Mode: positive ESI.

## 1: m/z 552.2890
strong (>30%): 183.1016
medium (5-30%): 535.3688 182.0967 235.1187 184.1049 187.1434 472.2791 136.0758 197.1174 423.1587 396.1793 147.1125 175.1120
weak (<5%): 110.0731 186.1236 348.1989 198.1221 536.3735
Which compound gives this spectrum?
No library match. No formula scored well. By mass alone: 147.1125 C6H15N2O2+, 136.0758 C8H10NO+. RT = 227 s

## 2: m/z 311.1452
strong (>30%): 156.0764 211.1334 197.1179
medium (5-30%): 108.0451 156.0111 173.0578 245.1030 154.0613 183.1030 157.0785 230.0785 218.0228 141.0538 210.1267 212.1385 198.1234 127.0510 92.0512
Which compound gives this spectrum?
The ion at 156.0764 would be the monomer if this is a proton-bound dimer. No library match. No formula scored well. By mass alone: 156.0764 C6H10N3O2+, 154.0613 C6H8N3O2+. RT = 228 s

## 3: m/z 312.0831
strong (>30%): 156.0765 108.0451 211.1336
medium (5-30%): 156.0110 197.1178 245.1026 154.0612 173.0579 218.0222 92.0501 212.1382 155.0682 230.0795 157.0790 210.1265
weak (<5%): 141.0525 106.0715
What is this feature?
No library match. No formula scored well. By mass alone: 156.0765 C6H10N3O2+, 154.0612 C6H8N3O2+, 92.0501 C6H6N+. RT = 230 s

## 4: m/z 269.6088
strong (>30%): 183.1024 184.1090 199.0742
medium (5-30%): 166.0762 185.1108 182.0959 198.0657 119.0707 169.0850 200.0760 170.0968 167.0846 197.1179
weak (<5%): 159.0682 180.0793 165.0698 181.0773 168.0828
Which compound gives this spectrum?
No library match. No formula scored well. RT = 233 s

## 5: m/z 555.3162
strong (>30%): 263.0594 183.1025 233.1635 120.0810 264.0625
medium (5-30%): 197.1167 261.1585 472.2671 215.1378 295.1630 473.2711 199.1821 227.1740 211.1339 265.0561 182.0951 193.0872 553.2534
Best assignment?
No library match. No formula scored well. By mass alone: 120.0810 C8H10N+. RT = 235 s

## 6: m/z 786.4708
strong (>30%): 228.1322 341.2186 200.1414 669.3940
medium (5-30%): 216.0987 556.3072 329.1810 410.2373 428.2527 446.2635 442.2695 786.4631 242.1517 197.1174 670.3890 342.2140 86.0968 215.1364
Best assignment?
Ion C35H64N9O11+, likely [M+H]+ of C35H63N9O11; structure open. RT = 236 s.
Peaks:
  86.0968 = C5H12N+
  197.1174 = C11H17O3+
  442.2695 = C25H36N3O4+
  786.4631 = precursor

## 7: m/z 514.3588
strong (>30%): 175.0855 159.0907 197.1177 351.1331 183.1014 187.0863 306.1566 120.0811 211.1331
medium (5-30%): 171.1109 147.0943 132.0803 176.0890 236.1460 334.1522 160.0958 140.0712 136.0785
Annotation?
Ion C25H48N5O6+, likely [M+H]+ of C25H47N5O6; structure open. This scan alone may not settle the call. RT = 238 s.
Peaks:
  120.0811 = C8H10N+
  132.0803 = C9H10N+
  140.0712 = C7H10NO2+
  159.0907 = C10H11N2+
  175.0855 = C8H9N5+•
  187.0863 = C11H11N2O+
  197.1177 = C11H17O3+
  211.1331 = C12H19O3+

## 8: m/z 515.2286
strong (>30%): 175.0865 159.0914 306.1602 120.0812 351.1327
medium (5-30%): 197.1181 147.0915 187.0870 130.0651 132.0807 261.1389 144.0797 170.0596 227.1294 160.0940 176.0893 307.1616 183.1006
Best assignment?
Likely NC(Cc1ccccc1)C(=O)NC(Cc1c[nH]c2ccccc12)C(=O)NC(Cc1ccc(O)cc1)C(=O)O or a close isomer (C29H30N4O5, [M+H]+). Class: Polypeptides. RT = 239 s.
Peaks:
  120.0812 = C8H10N+
  130.0651 = C9H8N+
  132.0807 = C9H10N+
  147.0915 = C9H11N2+
  159.0914 = C10H11N2+
  170.0596 = C11H8NO+
  175.0865 = C10H11N2O+
  187.0870 = C11H11N2O+
  197.1181 = C11H17O3+
  227.1294 = C13H15N4+
  261.1389 = C18H17N2+
  306.1602 = C19H20N3O+
  351.1327 = C20H19N2O4+
Structure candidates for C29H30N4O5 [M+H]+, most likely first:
  NC(Cc1ccccc1)C(=O)NC(Cc1c[nH]c2ccccc12)C(=O)NC(Cc1ccc(O)cc1)C(=O)O: 76%
  not listed: 24%

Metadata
Organism: Mus musculus
Acquired on: impact
Study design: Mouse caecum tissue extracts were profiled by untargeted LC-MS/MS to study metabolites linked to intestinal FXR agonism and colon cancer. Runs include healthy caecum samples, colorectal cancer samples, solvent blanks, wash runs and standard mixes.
Extract: methanol-water (1:1)
Health: healthy
Material: caecum tissue
Method: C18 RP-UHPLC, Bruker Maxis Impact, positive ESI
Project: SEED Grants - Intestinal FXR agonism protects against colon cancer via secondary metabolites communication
Tags: SEED Grants, Mouse, GNPS, Metabolomics
MassIVE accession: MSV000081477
